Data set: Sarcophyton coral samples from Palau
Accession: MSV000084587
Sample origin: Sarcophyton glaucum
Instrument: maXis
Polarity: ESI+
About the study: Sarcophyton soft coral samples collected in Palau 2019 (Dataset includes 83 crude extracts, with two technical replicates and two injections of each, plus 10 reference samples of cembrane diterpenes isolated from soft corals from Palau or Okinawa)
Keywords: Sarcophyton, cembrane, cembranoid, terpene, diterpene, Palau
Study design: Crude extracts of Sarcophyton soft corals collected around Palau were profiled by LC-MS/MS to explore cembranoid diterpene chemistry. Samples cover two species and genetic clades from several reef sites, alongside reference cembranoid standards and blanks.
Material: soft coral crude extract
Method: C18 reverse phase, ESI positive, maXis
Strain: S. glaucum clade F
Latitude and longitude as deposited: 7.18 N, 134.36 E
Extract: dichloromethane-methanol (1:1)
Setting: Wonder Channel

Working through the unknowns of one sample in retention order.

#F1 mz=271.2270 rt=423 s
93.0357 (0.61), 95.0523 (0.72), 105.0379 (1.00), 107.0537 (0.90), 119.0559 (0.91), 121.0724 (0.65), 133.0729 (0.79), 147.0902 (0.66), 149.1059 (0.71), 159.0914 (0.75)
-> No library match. No confident formula.

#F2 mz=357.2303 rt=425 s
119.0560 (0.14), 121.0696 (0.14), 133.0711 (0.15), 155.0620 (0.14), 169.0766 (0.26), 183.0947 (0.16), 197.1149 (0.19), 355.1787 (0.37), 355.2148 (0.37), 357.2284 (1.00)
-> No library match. No confident formula. Low-mass fragments fit 169.0766 C11H9N2+.

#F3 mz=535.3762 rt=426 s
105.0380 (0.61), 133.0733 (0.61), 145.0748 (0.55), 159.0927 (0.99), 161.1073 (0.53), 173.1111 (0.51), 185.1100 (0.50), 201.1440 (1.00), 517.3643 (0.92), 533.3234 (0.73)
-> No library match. No confident formula. Mass differences fit H2O to 517.3643. Low-mass fragments fit 161.1073 C10H13N2+.

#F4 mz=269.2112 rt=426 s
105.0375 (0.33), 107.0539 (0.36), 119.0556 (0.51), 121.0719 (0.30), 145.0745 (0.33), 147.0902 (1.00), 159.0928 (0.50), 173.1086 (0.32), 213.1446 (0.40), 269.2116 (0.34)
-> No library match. No confident formula.

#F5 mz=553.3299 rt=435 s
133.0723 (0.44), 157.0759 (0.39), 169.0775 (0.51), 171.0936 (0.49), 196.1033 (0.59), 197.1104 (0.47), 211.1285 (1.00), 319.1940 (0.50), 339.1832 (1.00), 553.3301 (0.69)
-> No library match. No confident formula. Low-mass fragments fit 157.0759 C10H9N2+.

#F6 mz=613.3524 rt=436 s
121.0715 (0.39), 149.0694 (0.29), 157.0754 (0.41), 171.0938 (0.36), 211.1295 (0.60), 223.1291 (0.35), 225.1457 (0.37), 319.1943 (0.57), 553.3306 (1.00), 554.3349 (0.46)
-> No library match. No confident formula. Mass differences fit C2H4O2 to 553.3306.

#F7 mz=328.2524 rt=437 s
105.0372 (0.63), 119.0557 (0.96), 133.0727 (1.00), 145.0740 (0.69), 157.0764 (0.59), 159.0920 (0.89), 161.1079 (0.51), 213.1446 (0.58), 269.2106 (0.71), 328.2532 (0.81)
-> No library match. No confident formula.

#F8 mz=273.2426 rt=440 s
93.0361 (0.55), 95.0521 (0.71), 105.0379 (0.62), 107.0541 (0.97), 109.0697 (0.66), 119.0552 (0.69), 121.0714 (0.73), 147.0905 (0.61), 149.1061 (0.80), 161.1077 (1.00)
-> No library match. No confident formula.

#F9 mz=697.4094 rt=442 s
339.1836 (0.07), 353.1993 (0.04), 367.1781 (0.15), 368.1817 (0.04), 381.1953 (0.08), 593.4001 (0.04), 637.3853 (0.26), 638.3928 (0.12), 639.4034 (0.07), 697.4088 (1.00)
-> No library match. No confident formula. Mass differences fit C2H4O2 to 637.3853.

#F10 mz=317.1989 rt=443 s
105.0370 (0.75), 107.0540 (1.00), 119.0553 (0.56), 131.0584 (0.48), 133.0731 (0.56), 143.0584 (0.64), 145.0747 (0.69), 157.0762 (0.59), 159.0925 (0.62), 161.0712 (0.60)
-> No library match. No confident formula. Low-mass fragments fit 157.0762 C10H9N2+.

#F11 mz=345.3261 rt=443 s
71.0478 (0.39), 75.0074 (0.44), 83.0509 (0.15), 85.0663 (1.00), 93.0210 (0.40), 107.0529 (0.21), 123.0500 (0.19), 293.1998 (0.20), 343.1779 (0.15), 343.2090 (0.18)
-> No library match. No confident formula. Low-mass fragments fit 75.0074 C2H3O3+.

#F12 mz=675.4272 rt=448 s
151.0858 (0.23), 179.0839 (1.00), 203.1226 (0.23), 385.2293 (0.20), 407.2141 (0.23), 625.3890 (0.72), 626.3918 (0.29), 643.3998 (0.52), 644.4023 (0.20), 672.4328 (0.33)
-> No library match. No confident formula. Mass differences fit CH4O to 643.3998.

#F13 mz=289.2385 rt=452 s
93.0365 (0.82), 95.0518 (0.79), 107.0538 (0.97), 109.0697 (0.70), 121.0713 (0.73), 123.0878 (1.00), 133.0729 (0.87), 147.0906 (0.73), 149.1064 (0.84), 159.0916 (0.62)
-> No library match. No confident formula. Low-mass fragments fit 159.0916 C10H11N2+.

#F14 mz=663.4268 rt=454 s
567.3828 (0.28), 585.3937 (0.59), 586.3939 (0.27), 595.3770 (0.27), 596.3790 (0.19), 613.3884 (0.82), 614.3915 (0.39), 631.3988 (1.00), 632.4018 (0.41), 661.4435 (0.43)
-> Fragment formulas: 631.3988 C40H55O6+, 613.3884 C40H53O5+, 585.3937 C39H53O4+. Likely formula C41H58O7 ([M+H]+, ion C41H59O7+).

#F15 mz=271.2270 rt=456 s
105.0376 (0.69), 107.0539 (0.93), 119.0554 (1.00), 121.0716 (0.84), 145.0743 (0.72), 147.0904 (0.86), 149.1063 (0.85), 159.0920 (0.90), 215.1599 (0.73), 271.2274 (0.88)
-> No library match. No confident formula.

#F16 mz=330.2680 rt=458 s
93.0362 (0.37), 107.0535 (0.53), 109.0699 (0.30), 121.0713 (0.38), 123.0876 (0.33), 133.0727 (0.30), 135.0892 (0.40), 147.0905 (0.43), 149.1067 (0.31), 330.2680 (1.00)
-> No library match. No confident formula.

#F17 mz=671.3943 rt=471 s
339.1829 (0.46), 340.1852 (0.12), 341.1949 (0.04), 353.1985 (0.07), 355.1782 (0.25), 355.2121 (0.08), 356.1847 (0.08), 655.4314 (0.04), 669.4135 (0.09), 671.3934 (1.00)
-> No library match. Ranked ion formulas (unconfirmed): C34H59N2O9S+, score 0.43.

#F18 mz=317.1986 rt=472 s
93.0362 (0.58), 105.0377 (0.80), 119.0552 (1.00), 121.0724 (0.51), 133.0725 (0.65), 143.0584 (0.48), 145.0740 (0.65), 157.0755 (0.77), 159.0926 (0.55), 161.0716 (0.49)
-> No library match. No confident formula. Low-mass fragments fit 157.0755 C10H9N2+.

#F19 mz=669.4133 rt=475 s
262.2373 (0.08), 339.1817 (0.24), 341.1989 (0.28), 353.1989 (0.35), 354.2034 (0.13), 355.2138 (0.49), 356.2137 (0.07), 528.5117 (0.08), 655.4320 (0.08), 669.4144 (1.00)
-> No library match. Ranked ion formulas (unconfirmed): C38H57N2O8+, score 0.43.

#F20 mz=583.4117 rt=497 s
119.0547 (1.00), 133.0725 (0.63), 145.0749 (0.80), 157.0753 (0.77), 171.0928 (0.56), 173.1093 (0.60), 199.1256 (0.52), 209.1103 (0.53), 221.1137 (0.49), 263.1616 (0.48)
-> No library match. No confident formula.

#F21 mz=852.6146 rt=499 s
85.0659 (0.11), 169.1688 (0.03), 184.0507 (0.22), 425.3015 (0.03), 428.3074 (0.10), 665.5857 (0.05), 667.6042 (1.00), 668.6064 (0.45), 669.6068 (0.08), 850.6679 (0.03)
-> Ion formula probably C48H87NO9P+. (p = 0.52)

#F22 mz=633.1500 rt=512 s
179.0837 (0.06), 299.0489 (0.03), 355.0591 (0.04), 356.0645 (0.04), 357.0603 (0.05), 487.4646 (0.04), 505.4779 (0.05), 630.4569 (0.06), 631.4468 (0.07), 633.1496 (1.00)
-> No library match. No confident formula.

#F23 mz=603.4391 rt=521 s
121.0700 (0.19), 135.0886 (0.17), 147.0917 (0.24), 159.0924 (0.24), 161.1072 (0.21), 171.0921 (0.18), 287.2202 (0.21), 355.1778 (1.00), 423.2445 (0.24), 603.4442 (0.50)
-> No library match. No confident formula. Low-mass fragments fit 171.0921 C11H11N2+, 161.1072 C10H13N2+.

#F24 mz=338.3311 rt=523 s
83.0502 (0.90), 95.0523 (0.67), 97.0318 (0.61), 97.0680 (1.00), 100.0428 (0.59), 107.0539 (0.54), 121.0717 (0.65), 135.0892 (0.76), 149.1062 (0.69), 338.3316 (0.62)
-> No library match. No confident formula.

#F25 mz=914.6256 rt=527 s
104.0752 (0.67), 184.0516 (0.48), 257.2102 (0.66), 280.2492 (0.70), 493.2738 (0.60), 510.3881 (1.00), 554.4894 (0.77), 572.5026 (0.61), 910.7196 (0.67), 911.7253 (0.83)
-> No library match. No confident formula.

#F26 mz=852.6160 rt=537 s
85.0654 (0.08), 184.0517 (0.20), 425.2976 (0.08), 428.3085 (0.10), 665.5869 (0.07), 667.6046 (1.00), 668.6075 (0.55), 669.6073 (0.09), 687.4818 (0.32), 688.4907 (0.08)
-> Main product ions: 688.4907 C37H71NO8P+, 667.6046 C45H79O3+, 665.5869 C45H77O3+, 85.0654 C5H9O+. Ion formula probably C48H87NO9P+. (p = 0.52)

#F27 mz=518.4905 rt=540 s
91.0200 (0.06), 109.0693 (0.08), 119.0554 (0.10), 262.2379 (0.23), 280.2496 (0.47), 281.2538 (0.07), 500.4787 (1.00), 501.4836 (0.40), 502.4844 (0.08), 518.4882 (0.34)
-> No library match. No confident formula. Mass differences fit H2O to 500.4787.

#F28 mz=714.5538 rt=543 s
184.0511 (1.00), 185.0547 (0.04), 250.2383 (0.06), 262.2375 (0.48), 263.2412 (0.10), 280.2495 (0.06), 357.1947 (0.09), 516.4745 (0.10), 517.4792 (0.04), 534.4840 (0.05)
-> Probably HexCer 34:2;O3, C40H75NO9, as [M+H]+. (p = 0.75)

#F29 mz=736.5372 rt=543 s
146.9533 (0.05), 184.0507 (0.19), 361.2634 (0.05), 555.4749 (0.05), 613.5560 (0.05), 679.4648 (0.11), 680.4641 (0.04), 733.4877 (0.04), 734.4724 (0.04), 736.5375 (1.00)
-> Ion formula probably C40H75NNaO9+. Another ion of the same compound would help confirm this.

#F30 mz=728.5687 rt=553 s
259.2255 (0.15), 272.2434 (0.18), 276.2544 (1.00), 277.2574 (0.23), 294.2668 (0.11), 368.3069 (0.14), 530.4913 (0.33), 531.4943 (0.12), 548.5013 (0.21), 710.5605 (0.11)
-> Ion formula probably C41H78NO9+. This scan alone may not settle the call.

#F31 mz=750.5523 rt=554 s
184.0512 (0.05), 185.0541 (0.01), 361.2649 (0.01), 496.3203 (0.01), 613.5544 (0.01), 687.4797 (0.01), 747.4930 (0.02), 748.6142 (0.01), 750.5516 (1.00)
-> Probably HexCer 35:2;O3, C41H77NO9, as [M+Na]+. Another ion of the same compound would help confirm this. (p = 0.74)

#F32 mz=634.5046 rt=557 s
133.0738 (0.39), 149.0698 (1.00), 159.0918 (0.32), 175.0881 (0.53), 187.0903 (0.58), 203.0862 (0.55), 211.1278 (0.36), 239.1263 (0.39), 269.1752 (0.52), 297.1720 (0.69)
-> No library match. No confident formula. Low-mass fragments fit 159.0918 C10H11N2+.

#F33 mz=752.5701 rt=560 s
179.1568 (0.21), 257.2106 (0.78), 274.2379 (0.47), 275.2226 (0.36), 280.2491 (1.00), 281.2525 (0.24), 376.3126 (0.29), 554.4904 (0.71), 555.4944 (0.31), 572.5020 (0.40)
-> Ion formula probably C43H78NO9+. Another ion of the same compound would help confirm this. (p = 0.66)

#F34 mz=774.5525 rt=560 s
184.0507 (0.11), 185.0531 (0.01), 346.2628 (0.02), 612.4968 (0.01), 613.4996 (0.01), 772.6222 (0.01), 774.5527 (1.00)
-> Ion formula probably C43H77NNaO9+. This scan alone may not settle the call.
